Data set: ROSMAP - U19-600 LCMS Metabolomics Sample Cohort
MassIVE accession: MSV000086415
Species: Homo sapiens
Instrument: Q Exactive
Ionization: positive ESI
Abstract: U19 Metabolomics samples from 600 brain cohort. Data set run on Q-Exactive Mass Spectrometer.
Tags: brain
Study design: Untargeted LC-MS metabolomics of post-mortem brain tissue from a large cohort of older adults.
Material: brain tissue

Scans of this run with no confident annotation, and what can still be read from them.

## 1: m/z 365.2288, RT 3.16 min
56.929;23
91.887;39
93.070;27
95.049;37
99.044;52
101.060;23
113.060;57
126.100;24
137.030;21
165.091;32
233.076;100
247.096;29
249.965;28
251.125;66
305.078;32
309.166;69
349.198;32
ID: Best ion formula, uncertain: C19H34NaO5+. This ion alone may not settle the call.

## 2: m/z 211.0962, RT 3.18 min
95.049;2
105.034;70 "C7H5O+ benzoyl"
106.037;6
149.059;100 "C9H9O2+ (*CCOC(=O)c1ccccc1)"
150.063;12
ID: Likely 2-(2-Hydroxyethoxy)ethyl benzoate, O=C(OCCOCCO)c1ccccc1 (C11H14O4, [M+H]+). Class: Benzene and substituted derivatives.
Possible structures for C11H14O4 [M+H]+ (probability): 76% 2-(2-Hydroxyethoxy)ethyl benzoate, O=C(OCCOCCO)c1ccccc1; 24% something else

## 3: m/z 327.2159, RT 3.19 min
59.050;100 "C3H7O+"
71.050;20 "C4H7O+"
81.070;21 "C6H9+"
93.070;24 "C7H9+"
95.049;19 "C6H7O+"
95.086;15 "C7H11+"
97.065;18 "C6H9O+"
99.044;16 "C5H7O2+"
107.086;38 "C8H11+"
109.065;17 "C7H9O+"
111.081;14 "C7H11O+"
119.086;18 "C9H11+"
123.081;14 "C8H11O+"
125.096;19 "C8H13O+"
133.101;18 "C10H13+ loss of C8H18O5"
137.096;20 "C9H13O+ loss of C9H18O4"
147.116;15 "C11H15+ loss of C7H16O5"
149.096;19 "C10H13O+ loss of C8H18O4"
163.112;20 "C11H15O+ loss of C7H16O4"
165.091;25 "C10H13O2+ loss of C8H18O3"
167.106;22 "C10H15O2+ loss of C8H16O3"
205.122;20
ID: C18H31O5+; most likely C18H30O5 as [M+H]+. No structure assigned.
